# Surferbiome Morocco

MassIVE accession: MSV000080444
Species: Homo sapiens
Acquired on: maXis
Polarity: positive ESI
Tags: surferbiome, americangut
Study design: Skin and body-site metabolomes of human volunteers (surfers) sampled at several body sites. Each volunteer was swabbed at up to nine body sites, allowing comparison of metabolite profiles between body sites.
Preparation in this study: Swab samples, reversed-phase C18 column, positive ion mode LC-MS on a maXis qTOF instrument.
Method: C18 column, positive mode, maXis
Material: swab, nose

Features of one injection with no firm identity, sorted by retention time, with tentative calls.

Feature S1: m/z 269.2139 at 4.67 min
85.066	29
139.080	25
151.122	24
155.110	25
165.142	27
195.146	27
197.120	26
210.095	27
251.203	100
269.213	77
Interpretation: Ion formula probably C16H29O3+. Some main peaks are unassigned, so the spectrum may be mixed.

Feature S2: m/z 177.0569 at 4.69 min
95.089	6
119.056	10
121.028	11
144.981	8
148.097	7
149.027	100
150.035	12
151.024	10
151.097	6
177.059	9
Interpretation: The ion is C10H9O3+. A better scan would help confirm this. Some main peaks are unassigned, so the spectrum may be mixed.

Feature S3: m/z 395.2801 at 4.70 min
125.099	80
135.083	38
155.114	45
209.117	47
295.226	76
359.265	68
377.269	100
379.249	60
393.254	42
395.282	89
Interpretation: Ion formula probably C23H39O5+. A better scan would help confirm this.

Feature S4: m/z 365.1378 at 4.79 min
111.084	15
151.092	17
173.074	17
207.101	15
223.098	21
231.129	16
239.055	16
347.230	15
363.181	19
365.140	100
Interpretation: Ion formula probably C20H22NaO5+. Another ion of the same compound would help confirm this. Some main peaks are unassigned, so the spectrum may be mixed.

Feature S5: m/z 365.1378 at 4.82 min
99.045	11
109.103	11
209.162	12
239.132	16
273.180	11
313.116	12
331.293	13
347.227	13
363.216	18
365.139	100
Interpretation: The ion is C20H22NaO5+. Another ion of the same compound would help confirm this.

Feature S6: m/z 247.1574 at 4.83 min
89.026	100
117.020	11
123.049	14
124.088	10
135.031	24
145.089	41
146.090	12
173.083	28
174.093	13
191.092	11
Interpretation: Ion formula probably C12H23O5+. A better scan would help confirm this. Some main peaks are unassigned, so the spectrum may be mixed.

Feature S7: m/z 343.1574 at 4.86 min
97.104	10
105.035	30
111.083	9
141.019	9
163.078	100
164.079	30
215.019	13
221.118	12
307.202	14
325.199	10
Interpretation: Tentatively Di(propylene glycol) dibenzoate, CC(COCC(C)OC(=O)c1ccccc1)OC(=O)c1ccccc1 (C20H22O5, [M+H]+). Likely class: Benzene and substituted derivatives.
Assigned peaks: 221.118 C13H17O3+ | 163.078 C10H11O2+ | 141.019 C6H5O4+ | 105.035 C7H5O+
Chance of each structure for C20H22O5 [M+H]+: Di(propylene glycol) dibenzoate, CC(COCC(C)OC(=O)c1ccccc1)OC(=O)c1ccccc1 (0.54) | 2-(2-benzoyloxypropoxy)propyl benzoate, CC(COC(=O)c1ccccc1)OCC(C)OC(=O)c1ccccc1 (0.11) | 2-(1-benzoyloxypropan-2-yloxy)propyl benzoate, CC(COC(=O)c1ccccc1)OC(C)COC(=O)c1ccccc1 (0.03) | none of these (0.32)

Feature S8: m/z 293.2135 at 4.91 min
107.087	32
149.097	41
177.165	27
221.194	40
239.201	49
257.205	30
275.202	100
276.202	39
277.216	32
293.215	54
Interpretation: Ion formula probably C18H29O3+.
Assigned peaks: 293.215 precursor | 275.202 C18H27O2+ (loss of H2O) | 239.201 C15H27O2+ (loss of C3H2O) | 221.194 C15H25O+ (loss of C3H4O2) | 177.165 C13H21+ | 149.097 C10H13O+ | 107.087 C8H11+

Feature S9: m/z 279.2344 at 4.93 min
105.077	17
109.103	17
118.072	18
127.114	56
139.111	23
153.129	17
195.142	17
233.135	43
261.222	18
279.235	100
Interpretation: Ion formula probably C18H31O2+.

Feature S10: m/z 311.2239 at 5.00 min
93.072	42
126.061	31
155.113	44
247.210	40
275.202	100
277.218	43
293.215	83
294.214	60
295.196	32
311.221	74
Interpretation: Ion formula probably C18H31O4+.

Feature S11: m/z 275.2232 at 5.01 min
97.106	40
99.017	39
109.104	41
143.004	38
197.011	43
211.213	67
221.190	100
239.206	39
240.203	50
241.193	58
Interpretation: Ion formula probably C15H31O4+. Some main peaks are unassigned, so the spectrum may be mixed.

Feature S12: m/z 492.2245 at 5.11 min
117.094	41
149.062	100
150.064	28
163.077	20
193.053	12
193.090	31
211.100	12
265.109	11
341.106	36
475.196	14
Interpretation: Ion formula probably C25H34NO9+. Another ion of the same compound would help confirm this.
Assigned peaks: 475.196 C25H31O9+ (loss of NH3) | 265.109 C14H17O5+ | 193.053 C10H9O4+ | 163.077 C10H11O2+ | 149.062 C9H9O2+

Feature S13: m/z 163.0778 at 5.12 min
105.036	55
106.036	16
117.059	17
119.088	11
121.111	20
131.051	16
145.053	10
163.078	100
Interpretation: The ion is C10H11O2+. A better scan would help confirm this.

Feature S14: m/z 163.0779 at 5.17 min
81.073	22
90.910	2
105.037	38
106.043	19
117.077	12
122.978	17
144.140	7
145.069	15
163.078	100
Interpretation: The ion is C10H11O2+. A better scan would help confirm this.

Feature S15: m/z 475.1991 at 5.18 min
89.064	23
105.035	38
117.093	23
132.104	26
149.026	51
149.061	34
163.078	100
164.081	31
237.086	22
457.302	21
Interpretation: Ion formula probably C25H31O9+. A better scan would help confirm this.

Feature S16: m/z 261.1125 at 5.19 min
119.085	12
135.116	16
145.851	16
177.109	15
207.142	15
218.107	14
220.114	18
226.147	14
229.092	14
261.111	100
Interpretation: Ion formula probably C13H18NaO4+. Another ion of the same compound would help confirm this. Some main peaks are unassigned, so the spectrum may be mixed.

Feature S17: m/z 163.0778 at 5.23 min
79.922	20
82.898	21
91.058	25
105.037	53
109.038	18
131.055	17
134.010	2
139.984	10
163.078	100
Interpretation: The ion is C10H11O2+. A better scan would help confirm this. Some main peaks are unassigned, so the spectrum may be mixed.

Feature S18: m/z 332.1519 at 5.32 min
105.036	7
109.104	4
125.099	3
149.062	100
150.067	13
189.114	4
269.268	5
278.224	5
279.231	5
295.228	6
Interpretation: Ion formula probably C18H22NO5+.
Assigned peaks: 189.114 C9H17O4+ | 149.062 C9H9O2+

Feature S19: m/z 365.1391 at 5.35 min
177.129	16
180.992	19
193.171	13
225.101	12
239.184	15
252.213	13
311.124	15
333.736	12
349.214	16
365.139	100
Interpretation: Ion formula probably C20H22NaO5+. Another ion of the same compound would help confirm this. Some main peaks are unassigned, so the spectrum may be mixed.

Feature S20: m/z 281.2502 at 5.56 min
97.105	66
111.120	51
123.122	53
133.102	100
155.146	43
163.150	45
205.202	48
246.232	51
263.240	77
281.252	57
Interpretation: Ion formula probably C18H33O2+. Some main peaks are unassigned, so the spectrum may be mixed.

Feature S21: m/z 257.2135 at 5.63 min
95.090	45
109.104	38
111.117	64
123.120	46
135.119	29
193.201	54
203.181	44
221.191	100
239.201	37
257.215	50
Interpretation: The ion is C15H29O3+. Some main peaks are unassigned, so the spectrum may be mixed.

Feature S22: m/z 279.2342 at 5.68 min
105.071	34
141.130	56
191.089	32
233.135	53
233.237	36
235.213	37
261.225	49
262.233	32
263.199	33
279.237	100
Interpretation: The ion is C18H31O2+.

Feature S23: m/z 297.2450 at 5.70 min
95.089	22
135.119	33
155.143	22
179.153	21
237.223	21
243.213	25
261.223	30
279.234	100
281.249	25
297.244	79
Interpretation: The ion is C18H33O3+.

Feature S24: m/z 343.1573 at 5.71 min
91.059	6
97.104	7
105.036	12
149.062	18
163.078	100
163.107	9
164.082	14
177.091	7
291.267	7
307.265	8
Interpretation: Likely Di(propylene glycol) dibenzoate, CC(COCC(C)OC(=O)c1ccccc1)OC(=O)c1ccccc1 (C20H22O5, [M+H]+).
Assigned peaks: 177.091 C11H13O2+ | 163.078 C10H11O2+ (piece *CC(C)OC(=O)c1ccccc1) | 149.062 C9H9O2+ (piece *C(C)OC(=O)c1ccccc1) | 105.036 C7H5O+ benzoyl
Chance of each structure for C20H22O5 [M+H]+: Di(propylene glycol) dibenzoate, CC(COCC(C)OC(=O)c1ccccc1)OC(=O)c1ccccc1 (0.80) | none of these (0.20)

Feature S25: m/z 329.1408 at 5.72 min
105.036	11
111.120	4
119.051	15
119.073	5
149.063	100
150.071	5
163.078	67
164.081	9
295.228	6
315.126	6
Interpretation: Tentatively 2-(2-benzoyloxyethoxy)ethyl 4-methylbenzoate, Cc1ccc(C(=O)OCCOCCOC(=O)c2ccccc2)cc1 (C19H20O5, [M+H]+).
Assigned peaks: 315.126 C18H19O5+ (loss of CH2) | 163.078 C10H11O2+ | 149.063 C9H9O2+ | 119.051 C8H7O+ | 105.036 C7H5O+
Chance of each structure for C19H20O5 [M+H]+: 2-(2-benzoyloxyethoxy)ethyl 4-methylbenzoate, Cc1ccc(C(=O)OCCOCCOC(=O)c2ccccc2)cc1 (0.58) | none of these (0.42)

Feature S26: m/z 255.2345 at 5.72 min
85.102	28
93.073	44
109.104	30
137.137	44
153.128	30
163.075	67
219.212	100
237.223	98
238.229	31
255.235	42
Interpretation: The ion is C16H31O2+.

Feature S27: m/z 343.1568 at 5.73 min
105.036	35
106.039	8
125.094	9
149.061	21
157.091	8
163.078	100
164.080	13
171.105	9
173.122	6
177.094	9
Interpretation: Likely Di(propylene glycol) dibenzoate, CC(COCC(C)OC(=O)c1ccccc1)OC(=O)c1ccccc1 or a close isomer (C20H22O5, [M+H]+).
Assigned peaks: 177.094 C11H13O2+ | 163.078 C10H11O2+ | 149.061 C9H9O2+
Chance of each structure for C20H22O5 [M+H]+: Di(propylene glycol) dibenzoate, CC(COCC(C)OC(=O)c1ccccc1)OC(=O)c1ccccc1 (0.43) | 2-(2-benzoyloxypropoxy)propyl benzoate, CC(COC(=O)c1ccccc1)OCC(C)OC(=O)c1ccccc1 (0.06) | 3-(3-benzoyloxypropoxy)propyl benzoate, O=C(OCCCOCCCOC(=O)c1ccccc1)c1ccccc1 (0.05) | none of these (0.46)

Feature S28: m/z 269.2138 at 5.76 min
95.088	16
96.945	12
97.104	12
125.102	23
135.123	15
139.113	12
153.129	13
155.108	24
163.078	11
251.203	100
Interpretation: Ion formula probably C16H29O3+.

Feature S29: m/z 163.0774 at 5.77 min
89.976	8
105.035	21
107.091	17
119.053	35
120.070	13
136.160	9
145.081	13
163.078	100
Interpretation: The ion is C10H11O2+. A better scan would help confirm this.

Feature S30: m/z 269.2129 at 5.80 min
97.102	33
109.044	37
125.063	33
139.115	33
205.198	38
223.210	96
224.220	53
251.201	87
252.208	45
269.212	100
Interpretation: The ion is C16H29O3+.

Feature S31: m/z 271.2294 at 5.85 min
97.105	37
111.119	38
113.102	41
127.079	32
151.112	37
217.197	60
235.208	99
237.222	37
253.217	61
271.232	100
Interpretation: Ion formula probably C16H31O3+.

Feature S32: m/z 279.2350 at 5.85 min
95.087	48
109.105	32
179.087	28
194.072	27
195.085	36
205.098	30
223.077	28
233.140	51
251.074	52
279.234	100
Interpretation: Ion formula probably C18H31O2+. A better scan would help confirm this. Some main peaks are unassigned, so the spectrum may be mixed.

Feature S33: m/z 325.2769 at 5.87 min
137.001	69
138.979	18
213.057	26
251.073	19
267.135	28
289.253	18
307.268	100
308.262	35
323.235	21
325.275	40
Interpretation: Ion formula probably C20H37O3+. Some main peaks are unassigned, so the spectrum may be mixed.

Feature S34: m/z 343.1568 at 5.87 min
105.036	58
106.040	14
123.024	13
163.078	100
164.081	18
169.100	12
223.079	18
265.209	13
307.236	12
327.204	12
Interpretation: Likely Di(propylene glycol) dibenzoate, CC(COCC(C)OC(=O)c1ccccc1)OC(=O)c1ccccc1 or a close isomer (C20H22O5, [M+H]+). Some main peaks are unassigned, so the spectrum may be mixed.
